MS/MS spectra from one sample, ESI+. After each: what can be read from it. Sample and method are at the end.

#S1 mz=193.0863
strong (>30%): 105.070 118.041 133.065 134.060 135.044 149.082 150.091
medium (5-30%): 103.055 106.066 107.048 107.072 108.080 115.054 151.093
Ion formula C11H13O3+; adduct and structure open. Retention time: 164 s.

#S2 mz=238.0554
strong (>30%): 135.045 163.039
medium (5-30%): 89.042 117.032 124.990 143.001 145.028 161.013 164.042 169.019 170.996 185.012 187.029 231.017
Reads as calcium adduct ion (CaC7H18O4S+). Confidence 0.79. Retention time: 142 s.

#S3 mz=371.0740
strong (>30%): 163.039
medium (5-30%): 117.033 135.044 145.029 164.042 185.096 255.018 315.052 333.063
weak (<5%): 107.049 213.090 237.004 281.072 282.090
C17H16NaO8+; most likely C17H16O8 as [M+Na]+. No structure assigned. This ion alone may not settle the call. Confidence 0.83. Retention time: 184 s.
Assigned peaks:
- 107.049 = C7H7O+
- 117.033 = C8H5O+
- 135.044 = C8H7O2+
- 145.029 = C9H5O2+
- 163.039 = C9H7O3+
- 185.096 = C13H13O+

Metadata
Source given for the study: food metagenome
Mass spectrometer: maXis
Preparation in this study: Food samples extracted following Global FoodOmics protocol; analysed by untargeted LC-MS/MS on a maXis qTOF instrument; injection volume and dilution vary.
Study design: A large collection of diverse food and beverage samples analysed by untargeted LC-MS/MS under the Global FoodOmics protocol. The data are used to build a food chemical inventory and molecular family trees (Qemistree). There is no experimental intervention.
This injection: material: red leaf lettuce; method: dilution 1x
Data set: GFOP - subsets - Qemistree
